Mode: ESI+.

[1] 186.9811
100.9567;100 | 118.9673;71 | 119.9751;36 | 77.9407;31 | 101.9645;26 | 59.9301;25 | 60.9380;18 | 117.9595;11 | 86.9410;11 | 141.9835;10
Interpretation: Likely inorganic or metal-containing ion. RT = 17.6 min

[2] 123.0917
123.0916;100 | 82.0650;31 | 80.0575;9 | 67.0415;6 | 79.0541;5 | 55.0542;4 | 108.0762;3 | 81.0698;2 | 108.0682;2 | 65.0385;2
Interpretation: Tentative formulas, best first: C7H11N2+ (73% of fragment height). Top candidate: [M+H]+ of C7H10N2. Assuming C7H11N2+: main product ions: 82.0650 C5H8N+, 81.0698 C6H9+, 79.0541 C6H7+, 65.0385 C5H5+, 55.0542 C4H7+. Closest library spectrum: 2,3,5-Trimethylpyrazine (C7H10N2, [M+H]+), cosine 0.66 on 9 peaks; too weak to name it. RT = 17.7 min

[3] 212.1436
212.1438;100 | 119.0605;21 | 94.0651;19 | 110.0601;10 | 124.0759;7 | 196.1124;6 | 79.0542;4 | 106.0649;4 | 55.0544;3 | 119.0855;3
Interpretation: Tentative composition C15H18N+. RT = 17.7 min.
Peaks:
55.0544 C4H7+
79.0542 C6H7+
94.0651 C6H8N+
106.0649 C7H8N+
119.0855 C9H11+ loss of C6H7N
196.1124 C14H14N+ loss of CH4
212.1438 C15H18N+ precursor

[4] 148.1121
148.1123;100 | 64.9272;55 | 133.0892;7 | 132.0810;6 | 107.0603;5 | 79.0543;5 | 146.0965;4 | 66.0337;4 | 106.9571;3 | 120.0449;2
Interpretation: Tentative composition C10H14N+. This spectrum alone may not be enough to confirm it. RT = 17.7 min

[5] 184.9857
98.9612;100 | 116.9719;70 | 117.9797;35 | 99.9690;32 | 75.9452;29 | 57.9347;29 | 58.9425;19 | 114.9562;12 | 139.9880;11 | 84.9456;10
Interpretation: Likely inorganic or metal-containing ion. RT = 17.7 min

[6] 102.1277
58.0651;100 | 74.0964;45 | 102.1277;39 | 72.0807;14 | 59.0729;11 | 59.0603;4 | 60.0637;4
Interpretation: Likely Triethylamine, CCN(CC)CC (C6H15N, [M+H]+). Likely class: Organonitrogen compounds. RT = 17.7 min.
Peaks:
58.0651 C3H8N+ loss of C3H8
72.0807 C4H10N+ loss of C2H6
74.0964 C4H12N+ loss of C2H4
102.1277 C6H16N+ precursor
Ranked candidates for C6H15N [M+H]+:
Triethylamine, CCN(CC)CC, p=0.81
other, p=0.19

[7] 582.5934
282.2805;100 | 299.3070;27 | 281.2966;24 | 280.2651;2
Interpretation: Composition C36H76N3O2+; not identified further. Another ion of the same compound would help confirm this. RT = 17.7 min

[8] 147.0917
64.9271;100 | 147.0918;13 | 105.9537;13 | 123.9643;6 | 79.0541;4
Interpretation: Tentative composition C9H11N2+. This spectrum alone may not be enough to confirm it. Much of the strong signal is not assigned to this ion. RT = 17.7 min

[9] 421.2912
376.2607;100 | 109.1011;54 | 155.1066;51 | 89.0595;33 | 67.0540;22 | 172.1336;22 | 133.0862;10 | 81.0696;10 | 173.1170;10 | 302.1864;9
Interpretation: By mass alone: 173.1170 C9H17O3+, 172.1336 C9H18NO2+, 155.1066 C9H15O2+, 133.0862 C6H13O3+, 109.1011 C8H13+, 89.0595 C4H9O2+, 81.0696 C6H9+, 67.0540 C5H7+. Possible markers: 89.0595 (polyethylene glycol unit). No confident formula. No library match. RT = 17.7 min

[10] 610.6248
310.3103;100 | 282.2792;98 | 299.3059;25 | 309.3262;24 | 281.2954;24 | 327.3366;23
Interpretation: Tentative formulas, best first: C38H80N3O2+ (100% of fragment height). Top candidate: [M+H]+ of C38H79N3O2. Assuming C38H80N3O2+: fragment formulas: 327.3366 C20H43N2O+, 310.3103 C20H40NO+, 309.3262 C20H41N2+, 299.3059 C18H39N2O+, 282.2792 C18H36NO+, 281.2954 C18H37N2+. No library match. RT = 17.7 min

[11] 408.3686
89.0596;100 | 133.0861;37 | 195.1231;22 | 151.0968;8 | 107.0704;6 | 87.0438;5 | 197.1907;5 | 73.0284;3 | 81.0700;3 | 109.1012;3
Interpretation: [M+NH4]+ of C22H46O5; a weak lead is 2-[2-[2-(2-tetradecoxyethoxy)ethoxy]ethoxy]ethanol, CCCCCCCCCCCCCCOCCOCCOCCOCCO or something close to it. Likely class: Organooxygen compounds. RT = 17.8 min.
Peaks:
87.0438 C4H7O2+
107.0704 C4H11O3+
151.0968 C6H15O4+
195.1231 C8H19O5+
197.1907 C13H25O+
Ranked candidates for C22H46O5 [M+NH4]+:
2-[2-[2-(2-tetradecoxyethoxy)ethoxy]ethoxy]ethanol, CCCCCCCCCCCCCCOCCOCCOCCOCCO, p=0.64
other, p=0.36

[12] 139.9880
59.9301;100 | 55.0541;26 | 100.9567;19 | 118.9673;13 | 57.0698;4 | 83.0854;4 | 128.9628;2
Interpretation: Likely inorganic or metal-containing ion. This scan alone may not settle the call. RT = 17.8 min

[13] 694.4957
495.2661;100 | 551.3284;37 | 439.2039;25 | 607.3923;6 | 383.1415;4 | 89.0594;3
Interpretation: Tentative formulas, best first: C43H69NO4P+ (95% of fragment height). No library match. RT = 17.9 min

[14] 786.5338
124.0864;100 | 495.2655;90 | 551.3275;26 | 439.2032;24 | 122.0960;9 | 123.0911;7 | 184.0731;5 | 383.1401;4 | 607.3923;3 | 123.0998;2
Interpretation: By mass alone: 124.0864 C6H10N3+, 123.0911 C7H11N2+, 122.0960 C8H12N+. No confident formula. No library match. RT = 17.9 min

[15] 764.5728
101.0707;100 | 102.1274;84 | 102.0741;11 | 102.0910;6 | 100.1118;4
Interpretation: By mass alone: 102.1274 C6H16N+, 102.0910 C5H12NO+, 101.0707 C4H9N2O+. No confident formula. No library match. RT = 17.9 min

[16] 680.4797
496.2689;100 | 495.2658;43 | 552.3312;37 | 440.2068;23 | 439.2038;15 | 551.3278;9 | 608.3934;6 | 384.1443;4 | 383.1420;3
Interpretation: Tentative composition C42H67NO4P+. RT = 17.9 min

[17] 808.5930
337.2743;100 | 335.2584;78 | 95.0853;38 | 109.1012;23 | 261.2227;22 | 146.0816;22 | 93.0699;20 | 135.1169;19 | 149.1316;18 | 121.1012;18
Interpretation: By mass alone: 135.1169 C10H15+, 121.1012 C9H13+, 109.1012 C8H13+, 95.0853 C7H11+, 93.0699 C7H9+. No confident formula. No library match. RT = 17.9 min

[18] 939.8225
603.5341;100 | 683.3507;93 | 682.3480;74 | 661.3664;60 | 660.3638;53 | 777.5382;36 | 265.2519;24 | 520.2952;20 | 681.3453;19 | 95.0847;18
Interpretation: Tentative composition C57H111O9+. This scan alone may not settle the call. Much of the strong signal is not assigned to this ion. RT = 18.0 min

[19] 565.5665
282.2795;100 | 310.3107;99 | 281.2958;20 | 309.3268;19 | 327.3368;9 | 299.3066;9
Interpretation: [M+H]+ of C36H72N2O2; probably N-[2-(hexadecanoylamino)ethyl]octadecanamide, CCCCCCCCCCCCCCCCCC(=O)NCCNC(=O)CCCCCCCCCCCCCCC or a near isomer. Likely class: Fatty Acyls. RT = 18.1 min.
Peaks:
281.2958 C18H37N2+
282.2795 C18H36NO+
309.3268 C20H41N2+
310.3107 C20H40NO+
327.3368 C20H43N2O+
Ranked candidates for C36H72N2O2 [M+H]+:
N-[2-(hexadecanoylamino)ethyl]octadecanamide, CCCCCCCCCCCCCCCCCC(=O)NCCNC(=O)CCCCCCCCCCCCCCC, p=0.73
other, p=0.27

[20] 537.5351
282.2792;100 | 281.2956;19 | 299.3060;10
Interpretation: [M+H]+ of C34H68N2O2; probably N-[2-(hexadecanoylamino)ethyl]hexadecanamide, CCCCCCCCCCCCCCCC(=O)NCCNC(=O)CCCCCCCCCCCCCCC or a near isomer. Likely class: Fatty Acyls. RT = 18.1 min.
Peaks:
281.2956 C18H37N2+
282.2792 C18H36NO+
299.3060 C18H39N2O+
Ranked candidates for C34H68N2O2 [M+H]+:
N-[2-(hexadecanoylamino)ethyl]hexadecanamide, CCCCCCCCCCCCCCCC(=O)NCCNC(=O)CCCCCCCCCCCCCCC, p=0.73
2-hexyl-N-[2-(2-hexyldecanoylamino)ethyl]decanamide, CCCCCCCCC(CCCCCC)C(=O)NCCNC(=O)C(CCCCCC)CCCCCCCC, p=0.04
other, p=0.23

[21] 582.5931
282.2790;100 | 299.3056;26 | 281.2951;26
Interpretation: Tentative composition C36H76N3O2+. RT = 18.1 min.
Peaks:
281.2951 C18H37N2+
282.2790 C18H36NO+
299.3056 C18H39N2O+
Ranked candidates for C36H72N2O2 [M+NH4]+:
N-[2-(hexadecanoylamino)ethyl]octadecanamide, CCCCCCCCCCCCCCCCCC(=O)NCCNC(=O)CCCCCCCCCCCCCCC, p=0.43
other, p=0.57

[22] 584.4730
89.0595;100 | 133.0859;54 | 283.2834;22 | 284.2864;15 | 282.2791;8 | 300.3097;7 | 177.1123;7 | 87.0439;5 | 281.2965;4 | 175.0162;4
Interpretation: [M+NH4]+ of C30H62O9; a weak lead is CCCCCCCCCCCCCCOCCOCCOCCOCCOCCOCCOCCOCCO or something close to it. Likely class: Organooxygen compounds. RT = 18.1 min.
Peaks:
87.0439 C4H7O2+
89.0595 C4H9O2+
133.0859 C6H13O3+
177.1123 C8H17O4+
282.2791 C18H36NO+
Ranked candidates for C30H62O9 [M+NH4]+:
CCCCCCCCCCCCCCOCCOCCOCCOCCOCCOCCOCCOCCO, p=0.58
CCCCCCCCCCCCOCC(C)OCC(C)OCCOCCOCCOCCOCCOCCO, p=0.06
other, p=0.36

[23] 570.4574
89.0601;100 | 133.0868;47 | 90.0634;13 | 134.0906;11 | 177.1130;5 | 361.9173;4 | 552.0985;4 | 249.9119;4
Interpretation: Tentative composition C29H64NO9+. This spectrum alone may not be enough to confirm it. RT = 18.1 min.
Peaks:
89.0601 C4H9O2+
133.0868 C6H13O3+

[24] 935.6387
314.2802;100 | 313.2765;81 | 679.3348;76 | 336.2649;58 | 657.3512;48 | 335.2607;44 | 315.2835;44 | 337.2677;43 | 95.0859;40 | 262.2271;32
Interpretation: By mass alone: 95.0859 C7H11+. No confident formula. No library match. RT = 18.1 min

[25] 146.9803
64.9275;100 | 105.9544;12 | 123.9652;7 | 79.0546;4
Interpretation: Likely inorganic or metal-containing ion. This scan alone may not settle the call. RT = 18.1 min

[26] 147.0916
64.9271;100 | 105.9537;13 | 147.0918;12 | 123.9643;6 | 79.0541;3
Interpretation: Tentative composition C9H11N2+. This spectrum alone may not be enough to confirm it. Much of the strong signal is not assigned to this ion. RT = 18.1 min

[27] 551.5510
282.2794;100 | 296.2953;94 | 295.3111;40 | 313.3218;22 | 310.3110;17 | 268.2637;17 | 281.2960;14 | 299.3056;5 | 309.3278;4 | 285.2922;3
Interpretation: [M+H]+ of C35H70N2O2; a weak lead is N-[2-(hexadecanoylamino)ethyl]heptadecanamide, CCCCCCCCCCCCCCCCC(=O)NCCNC(=O)CCCCCCCCCCCCCCC or something close to it. Likely class: Fatty Acyls. RT = 18.2 min.
Peaks:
268.2637 C17H34NO+
282.2794 C18H36NO+
295.3111 C19H39N2+
296.2953 C19H38NO+
299.3056 C18H39N2O+
310.3110 C20H40NO+
313.3218 C19H41N2O+
Ranked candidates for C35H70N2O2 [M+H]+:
N-[2-(hexadecanoylamino)ethyl]heptadecanamide, CCCCCCCCCCCCCCCCC(=O)NCCNC(=O)CCCCCCCCCCCCCCC, p=0.57
N-[3-(hexadecanoylamino)propyl]hexadecanamide, CCCCCCCCCCCCCCCC(=O)NCCCNC(=O)CCCCCCCCCCCCCCC, p=0.08
other, p=0.35

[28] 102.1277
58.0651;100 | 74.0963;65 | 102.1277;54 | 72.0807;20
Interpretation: Likely Triethylamine, CCN(CC)CC (C6H15N, [M+H]+). Likely class: Organonitrogen compounds. RT = 18.2 min.
Peaks:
58.0651 C3H8N+ loss of C3H8
72.0807 C4H10N+ loss of C2H6
74.0963 C4H12N+ loss of C2H4
102.1277 C6H16N+ precursor
Ranked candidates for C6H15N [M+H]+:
Triethylamine, CCN(CC)CC, p=0.77
other, p=0.23

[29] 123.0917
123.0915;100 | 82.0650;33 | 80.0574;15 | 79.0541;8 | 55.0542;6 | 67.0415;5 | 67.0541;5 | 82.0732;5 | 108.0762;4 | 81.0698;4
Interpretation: By mass alone: 82.0650 C5H8N+, 81.0698 C6H9+, 79.0541 C6H7+, 67.0541 C5H7+, 55.0542 C4H7+. No confident formula. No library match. RT = 18.2 min

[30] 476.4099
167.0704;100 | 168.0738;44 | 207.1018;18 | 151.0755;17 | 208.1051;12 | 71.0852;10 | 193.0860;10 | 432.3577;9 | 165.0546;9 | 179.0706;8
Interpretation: Tentative composition C30H54NO3+. This spectrum alone may not be enough to confirm it. RT = 18.2 min.
Peaks:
71.0852 C5H11+
151.0755 C9H11O2+
165.0546 C9H9O3+
167.0704 C9H11O3+
179.0706 C10H11O3+
193.0860 C11H13O3+
207.1018 C12H15O3+

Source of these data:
Species: Piper
Acquired on: Orbitrap ID-X
Preparation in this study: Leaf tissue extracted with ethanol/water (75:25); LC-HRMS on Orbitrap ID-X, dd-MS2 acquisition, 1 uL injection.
Extract: ethanol/water 75:25
Method: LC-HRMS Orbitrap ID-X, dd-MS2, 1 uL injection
Material: leaf
Data set: Piper Plants LC-HRMS Screening
